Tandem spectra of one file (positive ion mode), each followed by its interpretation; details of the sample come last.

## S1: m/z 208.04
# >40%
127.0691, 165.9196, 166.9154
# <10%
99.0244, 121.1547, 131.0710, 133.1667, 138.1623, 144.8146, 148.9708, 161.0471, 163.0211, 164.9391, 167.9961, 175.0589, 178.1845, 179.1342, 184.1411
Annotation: Likely inorganic or metal-containing ion. (p = 0.80). Eluted at 24.8 min.

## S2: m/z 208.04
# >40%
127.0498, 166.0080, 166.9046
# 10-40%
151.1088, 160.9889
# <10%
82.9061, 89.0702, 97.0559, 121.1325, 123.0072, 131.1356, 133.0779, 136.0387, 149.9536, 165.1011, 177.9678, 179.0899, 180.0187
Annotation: Likely inorganic or metal-containing ion. This scan alone may not settle the call. (p = 0.78). Eluted at 24.9 min.

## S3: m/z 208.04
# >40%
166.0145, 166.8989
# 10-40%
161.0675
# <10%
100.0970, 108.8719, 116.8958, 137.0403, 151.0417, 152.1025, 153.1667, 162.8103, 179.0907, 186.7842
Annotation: Likely inorganic or metal-containing ion. This scan alone may not settle the call. (p = 0.78). Eluted at 25.2 min.

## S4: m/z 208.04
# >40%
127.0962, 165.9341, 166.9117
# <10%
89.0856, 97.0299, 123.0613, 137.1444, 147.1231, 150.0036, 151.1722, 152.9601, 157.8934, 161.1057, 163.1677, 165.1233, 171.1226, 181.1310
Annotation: Likely inorganic or metal-containing ion. This scan alone may not settle the call. (p = 0.78). Eluted at 24.8 min.

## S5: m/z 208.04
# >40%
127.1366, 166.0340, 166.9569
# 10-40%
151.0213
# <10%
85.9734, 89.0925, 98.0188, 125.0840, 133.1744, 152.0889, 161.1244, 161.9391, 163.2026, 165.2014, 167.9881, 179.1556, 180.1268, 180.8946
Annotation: Likely inorganic or metal-containing ion. This scan alone may not settle the call. (p = 0.72). Eluted at 25.0 min.

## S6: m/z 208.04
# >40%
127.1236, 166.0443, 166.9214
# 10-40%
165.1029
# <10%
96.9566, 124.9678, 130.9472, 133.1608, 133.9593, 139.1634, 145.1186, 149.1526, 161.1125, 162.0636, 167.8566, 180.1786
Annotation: Likely inorganic or metal-containing ion. This scan alone may not settle the call. (p = 0.78). Eluted at 24.8 min.

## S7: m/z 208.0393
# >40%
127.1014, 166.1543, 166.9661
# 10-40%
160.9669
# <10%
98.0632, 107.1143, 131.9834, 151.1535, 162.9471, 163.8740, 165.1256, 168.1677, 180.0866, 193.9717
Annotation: Likely inorganic or metal-containing ion. This scan alone may not settle the call. (p = 0.78). Eluted at 25.2 min.

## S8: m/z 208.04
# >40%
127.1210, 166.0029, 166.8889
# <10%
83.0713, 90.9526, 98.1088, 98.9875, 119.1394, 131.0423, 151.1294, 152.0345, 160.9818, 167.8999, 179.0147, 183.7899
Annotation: Likely inorganic or metal-containing ion. This scan alone may not settle the call. (p = 0.78). Eluted at 25.1 min.

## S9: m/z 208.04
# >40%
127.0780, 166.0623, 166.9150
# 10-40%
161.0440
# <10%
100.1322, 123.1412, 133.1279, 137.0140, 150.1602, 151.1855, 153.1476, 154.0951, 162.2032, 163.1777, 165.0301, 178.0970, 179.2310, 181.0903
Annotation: Likely inorganic or metal-containing ion. This scan alone may not settle the call. (p = 0.78). Eluted at 24.7 min.

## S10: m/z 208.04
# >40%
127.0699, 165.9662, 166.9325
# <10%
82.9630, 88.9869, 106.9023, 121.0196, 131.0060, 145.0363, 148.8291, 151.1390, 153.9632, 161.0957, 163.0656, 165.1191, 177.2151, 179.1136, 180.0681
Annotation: Likely inorganic or metal-containing ion. This scan alone may not settle the call. (p = 0.78). Eluted at 24.7 min.

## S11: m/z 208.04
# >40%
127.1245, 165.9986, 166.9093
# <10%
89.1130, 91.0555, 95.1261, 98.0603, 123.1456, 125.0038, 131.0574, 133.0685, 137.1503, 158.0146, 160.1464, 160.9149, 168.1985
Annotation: Likely inorganic or metal-containing ion. This scan alone may not settle the call. (p = 0.78). Eluted at 25.1 min.

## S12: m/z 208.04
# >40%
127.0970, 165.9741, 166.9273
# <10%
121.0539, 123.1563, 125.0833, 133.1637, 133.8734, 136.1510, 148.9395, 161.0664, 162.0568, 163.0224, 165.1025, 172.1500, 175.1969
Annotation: Likely inorganic or metal-containing ion. This scan alone may not settle the call. (p = 0.78). Eluted at 24.7 min.

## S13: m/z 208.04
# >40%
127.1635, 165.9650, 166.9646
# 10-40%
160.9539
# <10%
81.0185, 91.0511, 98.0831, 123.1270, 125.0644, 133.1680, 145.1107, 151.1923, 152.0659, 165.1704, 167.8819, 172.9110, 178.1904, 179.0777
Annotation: Likely inorganic or metal-containing ion. This scan alone may not settle the call. (p = 0.78). Eluted at 24.9 min.

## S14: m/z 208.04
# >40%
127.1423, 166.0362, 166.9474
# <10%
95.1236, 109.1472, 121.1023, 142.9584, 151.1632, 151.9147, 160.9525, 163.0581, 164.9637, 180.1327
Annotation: Likely inorganic or metal-containing ion. This scan alone may not settle the call. (p = 0.78). Eluted at 24.9 min.

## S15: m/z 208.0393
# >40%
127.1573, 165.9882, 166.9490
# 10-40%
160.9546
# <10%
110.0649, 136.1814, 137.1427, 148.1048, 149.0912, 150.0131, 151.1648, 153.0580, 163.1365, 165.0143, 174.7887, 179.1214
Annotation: Likely inorganic or metal-containing ion. This scan alone may not settle the call. (p = 0.73). Eluted at 24.7 min.

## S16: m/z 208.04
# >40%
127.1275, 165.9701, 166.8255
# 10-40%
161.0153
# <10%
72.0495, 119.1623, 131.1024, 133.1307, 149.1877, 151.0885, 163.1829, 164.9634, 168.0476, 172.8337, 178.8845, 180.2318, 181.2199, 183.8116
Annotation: Likely inorganic or metal-containing ion. This scan alone may not settle the call. (p = 0.78). Eluted at 24.8 min.

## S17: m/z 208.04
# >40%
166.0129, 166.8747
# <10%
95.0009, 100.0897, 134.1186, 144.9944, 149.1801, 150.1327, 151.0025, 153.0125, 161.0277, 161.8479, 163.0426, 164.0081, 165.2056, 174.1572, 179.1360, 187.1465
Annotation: Likely inorganic or metal-containing ion. This scan alone may not settle the call. (p = 0.78). Eluted at 24.9 min.

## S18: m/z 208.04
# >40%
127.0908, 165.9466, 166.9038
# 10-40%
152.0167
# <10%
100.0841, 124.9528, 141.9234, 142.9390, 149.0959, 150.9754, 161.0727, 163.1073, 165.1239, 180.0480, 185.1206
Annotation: Likely inorganic or metal-containing ion. This scan alone may not settle the call. (p = 0.78). Eluted at 24.9 min.

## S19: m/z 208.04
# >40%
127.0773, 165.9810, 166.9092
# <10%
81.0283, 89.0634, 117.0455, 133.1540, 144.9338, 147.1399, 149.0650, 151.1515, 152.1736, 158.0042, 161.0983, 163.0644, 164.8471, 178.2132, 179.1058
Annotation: Likely inorganic or metal-containing ion. This scan alone may not settle the call. (p = 0.78). Eluted at 24.7 min.

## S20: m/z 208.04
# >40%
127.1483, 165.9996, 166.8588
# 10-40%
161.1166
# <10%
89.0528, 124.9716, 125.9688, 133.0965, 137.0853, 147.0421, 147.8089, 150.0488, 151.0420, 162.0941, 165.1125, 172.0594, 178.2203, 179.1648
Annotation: Likely inorganic or metal-containing ion. This scan alone may not settle the call. (p = 0.67). Eluted at 25.1 min.

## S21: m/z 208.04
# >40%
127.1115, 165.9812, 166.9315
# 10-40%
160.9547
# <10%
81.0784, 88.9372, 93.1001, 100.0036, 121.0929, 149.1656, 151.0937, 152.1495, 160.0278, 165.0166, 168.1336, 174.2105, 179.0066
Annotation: Likely inorganic or metal-containing ion. This scan alone may not settle the call. (p = 0.64). Eluted at 25.2 min.

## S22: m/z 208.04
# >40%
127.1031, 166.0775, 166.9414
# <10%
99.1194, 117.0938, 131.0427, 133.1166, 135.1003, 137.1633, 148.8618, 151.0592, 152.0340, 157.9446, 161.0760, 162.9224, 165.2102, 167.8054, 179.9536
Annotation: Likely inorganic or metal-containing ion. This scan alone may not settle the call. (p = 0.74). Eluted at 25.1 min.

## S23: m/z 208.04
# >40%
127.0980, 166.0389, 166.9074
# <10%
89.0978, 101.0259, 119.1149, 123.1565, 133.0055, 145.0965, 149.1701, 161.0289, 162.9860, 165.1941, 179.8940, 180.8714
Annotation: Likely inorganic or metal-containing ion. This scan alone may not settle the call. (p = 0.78). Eluted at 25.0 min.

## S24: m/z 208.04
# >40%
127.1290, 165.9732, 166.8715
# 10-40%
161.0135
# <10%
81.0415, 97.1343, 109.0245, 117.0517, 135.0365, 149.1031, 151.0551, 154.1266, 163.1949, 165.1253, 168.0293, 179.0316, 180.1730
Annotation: Likely inorganic or metal-containing ion. This scan alone may not settle the call. (p = 0.71). Eluted at 25.1 min.

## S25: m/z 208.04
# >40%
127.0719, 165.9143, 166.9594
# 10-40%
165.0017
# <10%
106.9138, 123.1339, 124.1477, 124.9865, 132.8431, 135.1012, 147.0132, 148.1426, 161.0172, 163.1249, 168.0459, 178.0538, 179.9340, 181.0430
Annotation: Likely inorganic or metal-containing ion. This scan alone may not settle the call. (p = 0.78). Eluted at 24.8 min.

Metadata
Species: Thalassiosira pseudonana
Instrument: Thermo Scientific LTQ FT Ultra
Method: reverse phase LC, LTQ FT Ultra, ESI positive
Extract: 90:10 water:acetonitrile
Data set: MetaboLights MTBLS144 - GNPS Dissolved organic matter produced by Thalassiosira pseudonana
